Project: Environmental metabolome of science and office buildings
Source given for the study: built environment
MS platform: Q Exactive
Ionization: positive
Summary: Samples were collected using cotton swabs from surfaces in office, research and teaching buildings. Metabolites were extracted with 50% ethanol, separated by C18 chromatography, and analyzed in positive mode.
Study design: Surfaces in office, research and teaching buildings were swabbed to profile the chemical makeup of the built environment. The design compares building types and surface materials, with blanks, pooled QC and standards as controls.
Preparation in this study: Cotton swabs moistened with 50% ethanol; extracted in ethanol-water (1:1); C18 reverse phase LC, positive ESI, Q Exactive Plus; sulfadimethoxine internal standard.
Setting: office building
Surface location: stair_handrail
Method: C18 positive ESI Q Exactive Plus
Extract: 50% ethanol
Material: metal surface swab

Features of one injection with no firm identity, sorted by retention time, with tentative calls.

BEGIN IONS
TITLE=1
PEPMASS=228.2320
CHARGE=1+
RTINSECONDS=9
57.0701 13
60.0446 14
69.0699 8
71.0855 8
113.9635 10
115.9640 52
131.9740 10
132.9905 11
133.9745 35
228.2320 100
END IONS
Best ion formula, uncertain: C14H30NO+. Another ion of the same compound would help confirm this.

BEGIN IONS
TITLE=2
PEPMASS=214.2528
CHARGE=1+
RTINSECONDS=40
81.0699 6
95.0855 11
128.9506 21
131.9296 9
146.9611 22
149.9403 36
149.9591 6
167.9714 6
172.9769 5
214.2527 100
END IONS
Best ion formula, uncertain: C14H32N+.

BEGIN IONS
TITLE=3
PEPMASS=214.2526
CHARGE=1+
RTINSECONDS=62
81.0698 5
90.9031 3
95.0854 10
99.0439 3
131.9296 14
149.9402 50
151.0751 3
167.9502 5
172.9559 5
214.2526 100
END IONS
Best ion formula, uncertain: C14H32N+.

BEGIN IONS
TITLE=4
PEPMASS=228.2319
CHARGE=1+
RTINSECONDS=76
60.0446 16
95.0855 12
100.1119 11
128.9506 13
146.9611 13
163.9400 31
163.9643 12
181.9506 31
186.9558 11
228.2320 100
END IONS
Best ion formula, uncertain: C14H30NO+. This spectrum alone may not be enough to confirm it.

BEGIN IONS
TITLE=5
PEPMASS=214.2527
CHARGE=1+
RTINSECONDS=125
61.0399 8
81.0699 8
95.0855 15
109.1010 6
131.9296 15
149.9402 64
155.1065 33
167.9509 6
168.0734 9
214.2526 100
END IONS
Best ion formula, uncertain: C14H32N+.

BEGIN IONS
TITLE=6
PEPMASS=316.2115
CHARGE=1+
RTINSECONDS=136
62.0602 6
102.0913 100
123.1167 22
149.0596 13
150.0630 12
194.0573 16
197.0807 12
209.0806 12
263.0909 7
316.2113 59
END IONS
C16H30NO5+; most likely C16H29NO5 as [M+H]+. No structure assigned.
Peaks:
  316.2113 = C16H30NO5+ precursor
  149.0596 = C9H9O2+
  123.1167 = C9H15+
  102.0913 = C5H12NO+
  62.0602 = C2H8NO+
Structure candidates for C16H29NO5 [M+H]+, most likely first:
  COC(=O)CCC(=O)OCCN1C(C)(C)CC(O)CC1(C)C, p=0.18
  COC(=O)CCC(=O)OC1CC(C)(C)N(CCO)C(C)(C)C1 (in silico), p=0.06
  something else, p=0.76

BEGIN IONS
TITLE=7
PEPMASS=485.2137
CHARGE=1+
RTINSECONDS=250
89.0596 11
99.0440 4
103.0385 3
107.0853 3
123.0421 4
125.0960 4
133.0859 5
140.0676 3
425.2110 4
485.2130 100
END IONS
Best ion formula, uncertain: C25H34NaO8+. A better scan would help confirm this.
Peaks:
  485.2130 = C25H34NaO8+ precursor
  133.0859 = C6H13O3+
  125.0960 = C8H13O+
  123.0421 = C5H8NaO2+
  107.0853 = C8H11+
  103.0385 = C4H7O3+
  99.0440 = C5H7O2+
  89.0596 = C4H9O2+

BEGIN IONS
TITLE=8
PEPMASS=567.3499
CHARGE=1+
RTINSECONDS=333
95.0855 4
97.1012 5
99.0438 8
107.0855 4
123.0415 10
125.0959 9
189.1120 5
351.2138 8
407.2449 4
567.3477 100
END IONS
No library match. Ranked ion formulas (unconfirmed): C29H52NaO9+, score 0.20. By mass alone: 125.0959 C8H13O+, 107.0855 C8H11+, 99.0438 C5H7O2+, 97.1012 C7H13+, 95.0855 C7H11+.

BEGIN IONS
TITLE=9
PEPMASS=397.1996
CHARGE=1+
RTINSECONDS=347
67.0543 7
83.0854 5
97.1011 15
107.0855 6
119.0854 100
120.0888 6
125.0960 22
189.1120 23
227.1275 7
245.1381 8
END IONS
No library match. Ranked ion formulas (unconfirmed): C24H29O5+, score 0.51. Under C24H29O5+: main product ions: 245.1381 C12H21O5+, 227.1275 C12H19O4+, 189.1120 C9H17O4+, 125.0960 C8H13O+, 119.0854 C9H11+, 107.0855 C8H11+, 97.1011 C7H13+, 83.0854 C6H11+, 67.0543 C5H7+.

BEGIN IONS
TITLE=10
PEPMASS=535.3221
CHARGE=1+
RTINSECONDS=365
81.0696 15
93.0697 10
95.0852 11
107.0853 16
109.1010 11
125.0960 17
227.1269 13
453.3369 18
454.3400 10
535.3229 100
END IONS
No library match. Formula: undetermined. By mass alone: 125.0960 C8H13O+, 109.1010 C8H13+, 107.0853 C8H11+, 95.0852 C7H11+, 93.0697 C7H9+, 81.0696 C6H9+.

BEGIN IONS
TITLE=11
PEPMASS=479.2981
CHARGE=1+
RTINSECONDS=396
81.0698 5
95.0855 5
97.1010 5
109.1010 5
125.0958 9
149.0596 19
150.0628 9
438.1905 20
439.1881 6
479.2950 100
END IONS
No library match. Formula: undetermined. By mass alone: 125.0958 C8H13O+, 109.1010 C8H13+, 97.1010 C7H13+, 95.0855 C7H11+, 81.0698 C6H9+.

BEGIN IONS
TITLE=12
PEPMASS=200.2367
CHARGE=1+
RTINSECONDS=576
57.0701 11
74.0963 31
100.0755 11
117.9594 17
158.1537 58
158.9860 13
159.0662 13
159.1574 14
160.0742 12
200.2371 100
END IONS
Ion formula C13H30N+; adduct and structure open.

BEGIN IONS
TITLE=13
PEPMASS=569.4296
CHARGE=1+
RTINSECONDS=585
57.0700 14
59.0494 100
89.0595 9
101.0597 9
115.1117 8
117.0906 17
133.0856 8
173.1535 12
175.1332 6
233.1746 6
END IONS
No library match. Ranked ion formulas (unconfirmed): C35H57N2O4+, score 0.36. By mass alone: 173.1535 C10H21O2+, 133.0856 C6H13O3+, 117.0906 C6H13O2+, 115.1117 C7H15O+, 101.0597 C5H9O2+, 89.0595 C4H9O2+, 59.0494 C3H7O+, 57.0700 C4H9+.
